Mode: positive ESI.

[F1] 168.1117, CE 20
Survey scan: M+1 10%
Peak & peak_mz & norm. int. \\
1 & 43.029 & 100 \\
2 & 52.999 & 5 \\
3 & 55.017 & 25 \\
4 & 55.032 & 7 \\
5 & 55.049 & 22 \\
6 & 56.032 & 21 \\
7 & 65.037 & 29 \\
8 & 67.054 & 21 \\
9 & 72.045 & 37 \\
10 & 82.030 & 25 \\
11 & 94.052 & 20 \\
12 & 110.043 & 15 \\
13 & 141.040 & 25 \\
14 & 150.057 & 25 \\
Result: Small ions: 67.054 C5H7+, 55.017 C3H3O+. It comes off at 3.6 min.

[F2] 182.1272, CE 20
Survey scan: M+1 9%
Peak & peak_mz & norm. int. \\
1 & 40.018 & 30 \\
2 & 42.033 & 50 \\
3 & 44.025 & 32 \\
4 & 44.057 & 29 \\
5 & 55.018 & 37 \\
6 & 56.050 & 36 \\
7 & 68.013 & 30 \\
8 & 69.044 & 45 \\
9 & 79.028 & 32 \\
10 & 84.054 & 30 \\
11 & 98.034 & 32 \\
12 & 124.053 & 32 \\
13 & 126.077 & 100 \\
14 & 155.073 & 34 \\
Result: Small ions: 98.034 C3H4N3O+, 79.028 C4H3N2+, 69.044 C3H5N2+, 68.013 C3H2NO+, 55.018 C3H3O+, 42.033 C2H4N+, 40.018 C2H2N+. It comes off at 3.6 min.

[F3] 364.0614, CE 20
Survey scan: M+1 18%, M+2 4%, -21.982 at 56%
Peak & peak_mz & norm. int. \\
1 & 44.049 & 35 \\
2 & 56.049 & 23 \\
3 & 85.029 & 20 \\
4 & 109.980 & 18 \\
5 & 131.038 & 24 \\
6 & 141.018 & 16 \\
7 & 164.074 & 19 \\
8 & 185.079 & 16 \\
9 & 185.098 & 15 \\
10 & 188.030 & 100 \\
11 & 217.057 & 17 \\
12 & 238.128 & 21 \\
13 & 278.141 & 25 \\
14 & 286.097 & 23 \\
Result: Best ion formula, uncertain: C14H15NNaO9+. Another ion of the same compound would help confirm this. It comes off at 3.6 min.

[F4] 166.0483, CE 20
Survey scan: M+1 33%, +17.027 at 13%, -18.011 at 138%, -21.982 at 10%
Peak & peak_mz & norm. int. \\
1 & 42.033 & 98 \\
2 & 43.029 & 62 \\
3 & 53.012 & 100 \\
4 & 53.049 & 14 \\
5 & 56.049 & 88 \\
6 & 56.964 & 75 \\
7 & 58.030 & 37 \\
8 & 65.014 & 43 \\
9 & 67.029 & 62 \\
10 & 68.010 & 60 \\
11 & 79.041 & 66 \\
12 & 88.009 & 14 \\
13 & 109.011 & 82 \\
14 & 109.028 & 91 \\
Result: Small ions: 109.028 C6H5O2+, 56.049 C3H6N+. It comes off at 3.6 min.

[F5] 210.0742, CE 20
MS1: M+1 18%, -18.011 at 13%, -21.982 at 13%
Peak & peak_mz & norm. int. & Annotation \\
1 & 41.038 & 20 & C3H5+ \\
2 & 42.033 & 27 & C2H4N+ \\
3 & 46.064 & 23 & C2H8N+ \\
4 & 79.028 & 12 &  \\
5 & 108.044 & 39 & C6H6NO+ \\
6 & 122.059 & 22 & C7H8NO+ loss of C3H4O3 \\
7 & 124.050 & 28 &  \\
8 & 125.034 & 17 &  \\
9 & 138.054 & 16 & C7H8NO2+ loss of C3H4O2 \\
10 & 150.066 & 14 & C9H10O2+• \\
11 & 153.137 & 21 &  \\
12 & 181.072 & 100 & C9H11NO3+• \\
13 & 192.063 & 11 &  \\
14 & 193.250 & 10 &  \\
Result: Best ion formula, uncertain: C10H12NO4+. Confidence 0.79. It comes off at 3.6 min.

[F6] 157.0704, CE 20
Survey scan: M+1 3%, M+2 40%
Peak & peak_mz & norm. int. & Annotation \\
1 & 42.033 & 44 & C2H4N+ \\
2 & 43.017 & 10 & C2H3O+ \\
3 & 43.029 & 75 &  \\
4 & 45.044 & 100 &  \\
5 & 53.014 & 17 & C2HN2+ \\
6 & 55.028 & 11 & C2H3N2+ \\
7 & 57.034 & 10 &  \\
8 & 58.030 & 23 &  \\
9 & 58.053 & 33 &  \\
10 & 69.044 & 13 & C3H5N2+ loss of C2H4N2O2 \\
11 & 84.080 & 10 &  \\
12 & 112.044 & 15 &  \\
13 & 138.100 & 14 &  \\
14 & 157.072 & 23 & C5H9N4O2+ precursor \\
Result: Best ion formula, uncertain: C5H9N4O2+. A better scan would help confirm this. Confidence 0.74. It comes off at 3.6 min.

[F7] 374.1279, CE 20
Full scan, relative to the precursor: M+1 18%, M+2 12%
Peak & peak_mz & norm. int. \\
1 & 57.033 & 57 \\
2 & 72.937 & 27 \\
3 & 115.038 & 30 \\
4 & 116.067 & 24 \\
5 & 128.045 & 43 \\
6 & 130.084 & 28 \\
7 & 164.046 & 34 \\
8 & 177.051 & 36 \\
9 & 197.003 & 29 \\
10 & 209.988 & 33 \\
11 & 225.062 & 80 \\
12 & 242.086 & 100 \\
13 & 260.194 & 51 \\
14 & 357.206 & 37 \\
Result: Small ions: 115.038 C5H7O3+, 57.033 C3H5O+. It comes off at 3.6 min.

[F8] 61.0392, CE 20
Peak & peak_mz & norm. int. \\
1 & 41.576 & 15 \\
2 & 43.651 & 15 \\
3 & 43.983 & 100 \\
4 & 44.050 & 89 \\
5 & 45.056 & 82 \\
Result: Best ion formula, uncertain: CH5N2O+. May be an in-source fragment. Much of the strong signal is not assigned to this ion. It comes off at 3.6 min.

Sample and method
Organism: Homo sapiens
Instrument: Bruker TIMS tof MS
Study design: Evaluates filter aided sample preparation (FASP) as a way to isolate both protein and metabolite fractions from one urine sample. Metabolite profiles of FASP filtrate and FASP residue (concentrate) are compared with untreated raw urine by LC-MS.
Material: urine
Extract: FASP residue (concentrate)
Run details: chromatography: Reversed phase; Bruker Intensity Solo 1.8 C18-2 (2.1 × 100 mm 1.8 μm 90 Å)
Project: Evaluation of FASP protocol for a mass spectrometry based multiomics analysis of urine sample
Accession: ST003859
